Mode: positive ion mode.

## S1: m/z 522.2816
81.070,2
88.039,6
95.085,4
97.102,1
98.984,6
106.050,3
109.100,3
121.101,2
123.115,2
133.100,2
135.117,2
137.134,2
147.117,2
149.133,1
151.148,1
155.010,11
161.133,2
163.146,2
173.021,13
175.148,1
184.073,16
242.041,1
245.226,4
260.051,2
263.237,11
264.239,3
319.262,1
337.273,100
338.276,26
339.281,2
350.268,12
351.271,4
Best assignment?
Likely the lipid LPS 18:2 (C24H44NO9P, [M+H]+). Confidence 0.72. Elutes at 400 s.
Peak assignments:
  88.039 C3H6NO2+
  98.984 H4O4P+
  155.010 C3H8O5P+
  173.021 C3H10O6P+
  184.073 C5H15NO4P+
  263.237 C18H31O+
  337.273 C21H37O3+
  350.268 C21H36NO3+

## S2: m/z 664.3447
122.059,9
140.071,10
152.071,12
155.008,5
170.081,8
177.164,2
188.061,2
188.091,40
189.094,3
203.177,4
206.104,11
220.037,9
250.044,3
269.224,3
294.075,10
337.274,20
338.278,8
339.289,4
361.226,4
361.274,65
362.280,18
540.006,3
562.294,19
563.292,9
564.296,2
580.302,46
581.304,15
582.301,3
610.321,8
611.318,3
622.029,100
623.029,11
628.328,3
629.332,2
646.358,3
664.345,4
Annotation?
Likely formula C31H54NO12P ([M+H]+, ion C31H55NO12P+). Confidence 0.78. Elutes at 400 s.
Structure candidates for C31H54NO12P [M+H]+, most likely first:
  0.13 CCCCCC=CCC=CCC=CCC=CCCCC(=O)OC(CO)COP(=O)(O)OCCNCC1(O)OCC(O)C(O)C1O (in silico)
  0.06 CCCCCC=CCC=CCC=CCC=CCCCC(=O)OCC(O)COP(=O)(O)OCCNCC1(O)OCC(O)C(O)C1O (in silico)
  0.81 not listed
Peak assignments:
  122.059 C7H8NO+
  140.071 C7H10NO2+
  152.071 C8H10NO2+
  170.081 C8H12NO3+
  188.091 C8H14NO4+
  220.037 C7H11NO5P+
  337.274 C21H37O3+
  361.274 C23H37O3+
  562.294 C30H45NO7P+
  580.302 C30H47NO8P+ (CH8O4 lost)
  664.345 C31H55NO12P+ precursor

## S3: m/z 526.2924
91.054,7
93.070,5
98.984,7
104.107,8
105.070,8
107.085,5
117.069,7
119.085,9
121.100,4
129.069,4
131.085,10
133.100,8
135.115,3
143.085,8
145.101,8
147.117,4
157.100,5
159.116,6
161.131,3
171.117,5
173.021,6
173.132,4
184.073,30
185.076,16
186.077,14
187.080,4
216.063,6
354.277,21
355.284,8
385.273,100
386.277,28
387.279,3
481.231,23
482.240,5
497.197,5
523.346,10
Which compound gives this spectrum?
Tentative composition C27H45NO7P+. Likely class: Glycerophospholipids. This scan alone may not settle the call. Confidence 0.82. Elutes at 408 s.
Peak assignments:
  91.054 C7H7+
  93.070 C7H9+
  98.984 H4O4P+
  104.107 C5H14NO+
  105.070 C8H9+
  107.085 C8H11+
  119.085 C9H11+
  131.085 C10H11+
  143.085 C11H11+
  145.101 C11H13+
  147.117 C11H15+
  159.116 C12H15+
  171.117 C13H15+
  173.021 C3H10O6P+
  173.132 C13H17+
  184.073 C5H15NO4P+
  216.063 C5H15NO6P+
  355.284 C21H39O4+
  385.273 C25H37O3+

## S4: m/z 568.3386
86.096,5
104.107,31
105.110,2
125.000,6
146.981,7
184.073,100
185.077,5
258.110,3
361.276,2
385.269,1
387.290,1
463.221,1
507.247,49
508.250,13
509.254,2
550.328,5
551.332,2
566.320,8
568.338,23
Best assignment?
Likely the lipid LPC 22:6 (C30H50NO7P, [M+H]+). Confidence 0.80. Elutes at 411 s.
Peak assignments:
  86.096 C5H12N+
  104.107 C5H14NO+
  125.000 C2H6O4P+
  184.073 C5H15NO4P+
  550.328 C30H49NO6P+ (H2O lost)
  568.338 C30H51NO7P+ precursor

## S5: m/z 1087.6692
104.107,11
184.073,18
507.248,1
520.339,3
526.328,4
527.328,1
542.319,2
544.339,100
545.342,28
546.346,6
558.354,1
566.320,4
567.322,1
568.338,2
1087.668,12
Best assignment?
Ion formula C56H101N2O14P2+; adduct and structure open. Much of the strong signal is not assigned to this ion. Elutes at 411 s.

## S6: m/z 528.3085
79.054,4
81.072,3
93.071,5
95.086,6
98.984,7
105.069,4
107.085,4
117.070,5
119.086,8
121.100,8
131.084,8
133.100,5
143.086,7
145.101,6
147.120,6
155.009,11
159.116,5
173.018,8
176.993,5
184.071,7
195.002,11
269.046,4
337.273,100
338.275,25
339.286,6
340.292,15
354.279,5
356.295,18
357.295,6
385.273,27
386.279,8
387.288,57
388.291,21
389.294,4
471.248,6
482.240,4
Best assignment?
Tentative composition C27H47NO7P+. Likely class: Glycerophospholipids. This scan alone may not settle the call. Confidence 0.80. Elutes at 413 s.
Peak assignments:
  79.054 C6H7+
  93.071 C7H9+
  95.086 C7H11+
  98.984 H4O4P+
  105.069 C8H9+
  117.070 C9H9+
  119.086 C9H11+
  121.100 C9H13+
  143.086 C11H11+
  145.101 C11H13+
  337.273 C21H37O3+
  356.295 C24H38NO+
  387.288 C25H39O3+

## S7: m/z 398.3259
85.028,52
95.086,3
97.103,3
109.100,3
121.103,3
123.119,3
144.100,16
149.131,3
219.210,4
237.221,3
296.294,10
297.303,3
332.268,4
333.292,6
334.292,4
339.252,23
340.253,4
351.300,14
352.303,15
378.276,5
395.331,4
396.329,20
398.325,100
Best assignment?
Ion formula C23H44NO4+; adduct and structure open. Likely class: Fatty Acyls. This scan alone may not settle the call. Confidence 0.98. Elutes at 416 s.
Peak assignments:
  85.028 C4H5O2+
  95.086 C7H11+
  109.100 C8H13+
  219.210 C16H27+
  237.221 C16H29O+
  296.294 C19H38NO+
  339.252 C20H35O4+ (C3H9N lost)
  398.325 C23H44NO4+ precursor

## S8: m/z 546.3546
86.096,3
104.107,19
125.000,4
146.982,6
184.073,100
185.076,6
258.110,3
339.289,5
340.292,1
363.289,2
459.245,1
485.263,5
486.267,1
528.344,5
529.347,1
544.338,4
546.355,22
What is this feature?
Likely the lipid LPC 20:3 (C28H52NO7P, [M+H]+). Confidence 0.73. Elutes at 423 s.
Peak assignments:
  104.107 C5H14NO+
  125.000 C2H6O4P+
  184.073 C5H15NO4P+
  339.289 C21H39O3+
  528.344 C28H51NO6P+ (H2O lost)
  546.355 C28H53NO7P+ precursor

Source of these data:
Source given for the study: food metagenome
Mass spectrometer: maXis
Preparation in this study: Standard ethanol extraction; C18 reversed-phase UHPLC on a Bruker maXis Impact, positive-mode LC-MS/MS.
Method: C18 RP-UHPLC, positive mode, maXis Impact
Extract: ethanol
Data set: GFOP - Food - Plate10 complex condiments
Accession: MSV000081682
